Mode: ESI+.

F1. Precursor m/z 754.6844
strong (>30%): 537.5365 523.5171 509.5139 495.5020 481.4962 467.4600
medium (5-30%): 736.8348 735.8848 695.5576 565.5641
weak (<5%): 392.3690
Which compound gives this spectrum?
Tentative composition C46H92NO6+. tR 4131 s.

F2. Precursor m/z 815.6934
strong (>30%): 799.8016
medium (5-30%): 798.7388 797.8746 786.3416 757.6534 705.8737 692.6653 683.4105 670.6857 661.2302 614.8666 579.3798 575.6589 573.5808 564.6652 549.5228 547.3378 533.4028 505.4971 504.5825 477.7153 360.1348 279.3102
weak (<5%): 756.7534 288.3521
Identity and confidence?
Tentative composition C47H96N2O6P+. tR 4131 s.

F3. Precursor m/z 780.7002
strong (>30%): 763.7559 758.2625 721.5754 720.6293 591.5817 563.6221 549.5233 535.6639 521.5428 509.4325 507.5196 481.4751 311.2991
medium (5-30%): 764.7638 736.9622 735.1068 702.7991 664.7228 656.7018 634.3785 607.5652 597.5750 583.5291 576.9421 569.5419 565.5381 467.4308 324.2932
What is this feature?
Tentative composition C48H94NO6+. tR 4136 s.

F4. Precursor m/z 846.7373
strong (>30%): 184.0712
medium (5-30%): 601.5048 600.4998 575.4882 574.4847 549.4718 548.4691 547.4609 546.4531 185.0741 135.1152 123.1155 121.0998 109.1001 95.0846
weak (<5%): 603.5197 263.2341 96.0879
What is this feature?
By mass alone: 135.1152 C10H15+, 123.1155 C9H15+, 121.0998 C9H13+, 109.1001 C8H13+, 95.0846 C7H11+. tR 4137 s.

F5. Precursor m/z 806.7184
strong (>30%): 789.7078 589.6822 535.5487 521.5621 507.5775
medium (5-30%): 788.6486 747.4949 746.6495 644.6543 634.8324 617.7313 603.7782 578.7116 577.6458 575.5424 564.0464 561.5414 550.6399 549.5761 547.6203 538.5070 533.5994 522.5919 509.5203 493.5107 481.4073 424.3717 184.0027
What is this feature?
Ion formula C50H96NO6+; adduct and structure open. A better scan would help confirm this. tR 4144 s.

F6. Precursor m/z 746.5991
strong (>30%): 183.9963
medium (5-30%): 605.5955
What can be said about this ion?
Tentative composition C42H85NO7P+. A better scan would help confirm this. tR 4153 s.

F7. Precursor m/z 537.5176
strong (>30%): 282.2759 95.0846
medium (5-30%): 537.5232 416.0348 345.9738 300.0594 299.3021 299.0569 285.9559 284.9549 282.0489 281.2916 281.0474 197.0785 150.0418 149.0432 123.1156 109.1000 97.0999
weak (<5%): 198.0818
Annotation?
By mass alone: 149.0432 C5H9O5+, 123.1156 C9H15+, 109.1000 C8H13+, 97.0999 C7H13+, 95.0846 C7H11+. tR 4160 s.

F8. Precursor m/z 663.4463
strong (>30%): 551.3210 [C34H48O4P+] 495.2599 [C30H40O4P+]
medium (5-30%): 607.3829 [C38H56O4P+ (C4H8 lost)] 439.1976 [C26H32O4P+]
Identity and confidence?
Likely Tris(2,4-di-tert-butylphenyl)phosphate, CC(C)(C)c1ccc(OP(=O)(Oc2ccc(C(C)(C)C)cc2C(C)(C)C)Oc2ccc(C(C)(C)C)cc2C(C)(C)C)c(C(C)(C)C)c1 (C42H63O4P, [M+H]+). tR 4161 s.
Ranked candidates for C42H63O4P [M+H]+: Tris(2,4-di-tert-butylphenyl)phosphate, CC(C)(C)c1ccc(OP(=O)(Oc2ccc(C(C)(C)C)cc2C(C)(C)C)Oc2ccc(C(C)(C)C)cc2C(C)(C)C)c(C(C)(C)C)c1: 0.80 | tris(3,5-ditert-butylphenyl) phosphate, CC(C)(C)c1cc(OP(=O)(Oc2cc(C(C)(C)C)cc(C(C)(C)C)c2)Oc2cc(C(C)(C)C)cc(C(C)(C)C)c2)cc(C(C)(C)C)c1: 0.04 | something else: 0.16

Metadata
Organism: Homo sapiens
Instrument: LTQ Orbitrap Velos
Method: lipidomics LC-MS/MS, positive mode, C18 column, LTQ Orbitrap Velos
Time: 12 h
Extract: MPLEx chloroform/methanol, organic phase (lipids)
Treatment: pandemic H1N1 influenza virus (Cal04)
Material: cultured lung cells, lipid extract
Strain: Calu-3
Project: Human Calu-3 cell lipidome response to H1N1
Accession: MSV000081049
